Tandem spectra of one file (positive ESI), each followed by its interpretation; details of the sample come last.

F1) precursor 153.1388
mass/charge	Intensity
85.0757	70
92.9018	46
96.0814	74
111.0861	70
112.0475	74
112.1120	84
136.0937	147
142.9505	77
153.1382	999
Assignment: Tentative composition C9H17N2+. Elutes at 12.0 min.

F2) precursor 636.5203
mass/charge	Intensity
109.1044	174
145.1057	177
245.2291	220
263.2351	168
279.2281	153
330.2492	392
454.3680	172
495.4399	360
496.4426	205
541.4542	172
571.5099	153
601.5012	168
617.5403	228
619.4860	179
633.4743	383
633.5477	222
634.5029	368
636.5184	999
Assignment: Tentative composition C38H70NO6+. Elutes at 12.0 min.

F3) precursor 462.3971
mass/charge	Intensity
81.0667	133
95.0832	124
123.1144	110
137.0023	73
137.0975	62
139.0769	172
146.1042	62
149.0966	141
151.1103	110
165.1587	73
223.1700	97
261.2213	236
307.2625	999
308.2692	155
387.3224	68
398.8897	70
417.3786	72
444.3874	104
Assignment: Tentative composition C29H52NO3+. Elutes at 12.0 min.
Peak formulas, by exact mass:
- 307.2625 C20H35O2+
- 261.2213 C18H29O+
- 223.1700 C14H23O2+
- 149.0966 C10H13O+

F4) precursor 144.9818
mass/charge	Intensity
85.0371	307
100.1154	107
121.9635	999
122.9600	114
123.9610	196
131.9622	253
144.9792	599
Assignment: Likely inorganic or metal-containing ion. Elutes at 12.0 min.

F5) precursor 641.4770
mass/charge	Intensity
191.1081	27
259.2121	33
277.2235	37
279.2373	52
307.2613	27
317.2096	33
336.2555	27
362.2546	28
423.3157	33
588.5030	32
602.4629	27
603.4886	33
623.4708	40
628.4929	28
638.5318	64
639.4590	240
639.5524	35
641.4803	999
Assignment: Tentative composition C40H65O6+. A better scan would help confirm this. Elutes at 12.0 min.

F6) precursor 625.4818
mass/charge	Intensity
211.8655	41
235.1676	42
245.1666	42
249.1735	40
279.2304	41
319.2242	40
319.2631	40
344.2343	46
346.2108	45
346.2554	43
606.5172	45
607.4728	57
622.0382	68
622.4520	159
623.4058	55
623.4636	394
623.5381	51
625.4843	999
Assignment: Tentative composition C40H65O5+. A better scan would help confirm this. Elutes at 12.0 min.

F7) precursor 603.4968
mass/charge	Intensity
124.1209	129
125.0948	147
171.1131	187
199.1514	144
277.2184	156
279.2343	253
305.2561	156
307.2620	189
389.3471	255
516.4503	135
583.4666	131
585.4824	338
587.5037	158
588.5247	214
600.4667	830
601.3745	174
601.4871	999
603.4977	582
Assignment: Tentative composition C38H67O5+. A better scan would help confirm this. Elutes at 12.1 min.

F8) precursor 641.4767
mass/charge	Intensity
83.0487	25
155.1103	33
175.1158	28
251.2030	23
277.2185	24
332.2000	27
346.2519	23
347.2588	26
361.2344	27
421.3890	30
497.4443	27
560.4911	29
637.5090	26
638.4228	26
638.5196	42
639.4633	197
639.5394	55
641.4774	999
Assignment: Tentative composition C40H65O6+. A better scan would help confirm this. Elutes at 12.1 min.

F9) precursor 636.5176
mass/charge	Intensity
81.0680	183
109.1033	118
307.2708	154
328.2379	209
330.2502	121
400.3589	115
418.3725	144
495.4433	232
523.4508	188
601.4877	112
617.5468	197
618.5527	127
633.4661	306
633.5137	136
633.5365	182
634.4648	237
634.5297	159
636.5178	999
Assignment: Tentative composition C38H70NO6+. A better scan would help confirm this. Elutes at 12.1 min.

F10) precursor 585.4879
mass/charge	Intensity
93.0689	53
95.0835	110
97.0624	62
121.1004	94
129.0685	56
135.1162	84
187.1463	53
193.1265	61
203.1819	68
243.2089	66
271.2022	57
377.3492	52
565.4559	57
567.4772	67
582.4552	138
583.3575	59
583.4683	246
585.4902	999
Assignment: Tentative composition C38H65O4+. A better scan would help confirm this. Elutes at 12.1 min.

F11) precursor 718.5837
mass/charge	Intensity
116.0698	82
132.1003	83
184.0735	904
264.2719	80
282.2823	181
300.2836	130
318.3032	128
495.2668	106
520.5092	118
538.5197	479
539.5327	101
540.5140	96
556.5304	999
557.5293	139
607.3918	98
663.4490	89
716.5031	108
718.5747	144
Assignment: Neutral losses: C6H10O5 to 556.5304, C6H12O6 to 538.5197. By mass alone: 116.0698 C5H10NO2+. No formula scored well. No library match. Elutes at 12.1 min.

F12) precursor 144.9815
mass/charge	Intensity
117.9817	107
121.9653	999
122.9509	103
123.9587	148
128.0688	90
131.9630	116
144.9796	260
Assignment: Likely inorganic or metal-containing ion. Elutes at 12.1 min.

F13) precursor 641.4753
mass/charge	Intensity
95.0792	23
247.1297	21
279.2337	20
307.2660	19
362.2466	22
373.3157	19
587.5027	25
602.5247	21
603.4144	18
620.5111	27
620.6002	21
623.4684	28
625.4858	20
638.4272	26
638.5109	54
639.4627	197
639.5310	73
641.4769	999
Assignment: Tentative composition C40H65O6+. A better scan would help confirm this. Elutes at 12.1 min.

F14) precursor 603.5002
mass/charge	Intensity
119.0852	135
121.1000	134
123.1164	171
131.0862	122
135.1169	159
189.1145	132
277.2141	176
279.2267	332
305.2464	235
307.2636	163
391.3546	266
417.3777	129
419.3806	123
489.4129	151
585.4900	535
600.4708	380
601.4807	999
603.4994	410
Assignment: Composition C38H67O5+; not identified further. Elutes at 12.1 min.

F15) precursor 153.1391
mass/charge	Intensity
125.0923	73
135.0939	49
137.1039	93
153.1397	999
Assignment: Tentative composition C9H17N2+. Elutes at 12.1 min.

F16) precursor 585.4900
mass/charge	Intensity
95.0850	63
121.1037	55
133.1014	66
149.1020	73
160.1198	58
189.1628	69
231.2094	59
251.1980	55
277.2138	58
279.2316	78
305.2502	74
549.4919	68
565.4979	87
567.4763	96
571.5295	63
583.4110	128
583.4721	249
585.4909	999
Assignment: Composition C38H65O4+; not identified further. Elutes at 12.1 min.

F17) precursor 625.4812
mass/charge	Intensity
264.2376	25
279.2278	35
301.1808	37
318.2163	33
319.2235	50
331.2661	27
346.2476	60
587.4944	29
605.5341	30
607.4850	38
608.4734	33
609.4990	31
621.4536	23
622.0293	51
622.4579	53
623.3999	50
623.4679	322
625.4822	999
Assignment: Composition C38H66NaO5+; not identified further. This ion alone may not settle the call. Elutes at 12.1 min.

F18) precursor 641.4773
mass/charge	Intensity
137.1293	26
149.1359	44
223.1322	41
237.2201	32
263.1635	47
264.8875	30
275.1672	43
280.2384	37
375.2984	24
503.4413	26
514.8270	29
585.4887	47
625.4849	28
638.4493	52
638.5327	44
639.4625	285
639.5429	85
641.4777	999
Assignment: Tentative composition C40H65O6+. Elutes at 12.1 min.

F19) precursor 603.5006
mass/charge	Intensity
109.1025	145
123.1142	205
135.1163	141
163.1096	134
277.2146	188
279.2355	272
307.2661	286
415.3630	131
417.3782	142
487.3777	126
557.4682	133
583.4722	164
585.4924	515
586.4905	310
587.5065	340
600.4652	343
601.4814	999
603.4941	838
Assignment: By mass alone: 135.1163 C10H15+. No formula scored well. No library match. Elutes at 12.1 min.

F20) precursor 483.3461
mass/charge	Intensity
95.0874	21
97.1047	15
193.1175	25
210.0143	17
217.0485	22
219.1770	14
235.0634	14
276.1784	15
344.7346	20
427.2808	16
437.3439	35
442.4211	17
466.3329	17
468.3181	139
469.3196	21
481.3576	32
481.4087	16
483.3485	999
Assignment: Tentative composition C31H47O4+. A better scan would help confirm this. Elutes at 12.1 min.

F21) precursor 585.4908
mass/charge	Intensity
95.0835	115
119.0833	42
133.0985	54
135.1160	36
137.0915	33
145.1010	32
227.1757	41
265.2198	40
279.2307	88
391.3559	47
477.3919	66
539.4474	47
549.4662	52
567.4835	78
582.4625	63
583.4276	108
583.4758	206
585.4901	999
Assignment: Tentative composition C38H65O4+. Elutes at 12.1 min.

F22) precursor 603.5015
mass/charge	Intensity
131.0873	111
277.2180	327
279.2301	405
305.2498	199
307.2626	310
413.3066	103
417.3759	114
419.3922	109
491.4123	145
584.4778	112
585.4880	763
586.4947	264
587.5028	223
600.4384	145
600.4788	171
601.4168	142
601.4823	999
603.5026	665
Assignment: Neutral losses: H2O to 585.4880. No formula scored well. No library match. Elutes at 12.1 min.

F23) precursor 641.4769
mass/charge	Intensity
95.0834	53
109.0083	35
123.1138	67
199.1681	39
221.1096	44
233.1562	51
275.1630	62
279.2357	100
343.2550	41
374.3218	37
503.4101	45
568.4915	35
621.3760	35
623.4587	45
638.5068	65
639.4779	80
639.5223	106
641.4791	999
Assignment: Tentative composition C40H65O6+. A better scan would help confirm this. Elutes at 12.1 min.

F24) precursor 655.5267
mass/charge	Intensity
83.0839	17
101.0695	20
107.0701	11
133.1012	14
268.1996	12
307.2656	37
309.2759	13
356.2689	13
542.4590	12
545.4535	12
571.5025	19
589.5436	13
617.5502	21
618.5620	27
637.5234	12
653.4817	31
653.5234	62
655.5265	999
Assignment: By mass alone: 133.1012 C10H13+, 107.0701 C4H11O3+. No formula scored well. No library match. Elutes at 12.2 min.

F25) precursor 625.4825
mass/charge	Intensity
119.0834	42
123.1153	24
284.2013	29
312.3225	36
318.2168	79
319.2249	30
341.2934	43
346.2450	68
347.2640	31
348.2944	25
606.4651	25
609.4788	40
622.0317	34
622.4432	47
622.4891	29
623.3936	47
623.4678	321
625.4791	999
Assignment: Tentative composition C40H65O5+. A better scan would help confirm this. Elutes at 12.2 min.

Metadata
Organism or sample type: Mus musculus
Acquired on: maXis
Study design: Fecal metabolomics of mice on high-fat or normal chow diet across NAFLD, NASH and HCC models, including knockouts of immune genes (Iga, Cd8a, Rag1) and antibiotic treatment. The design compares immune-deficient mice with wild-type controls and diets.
Run details: antibiotics: none; method: reverse phase C18, ESI positive, maXis Impact HD; treatment: high-fat diet; genotype: Iga knockout; time: 11 months; material: feces; strain: C57Bl/6; health: obese no IgA; extract: ethanol-water (9:1)
Data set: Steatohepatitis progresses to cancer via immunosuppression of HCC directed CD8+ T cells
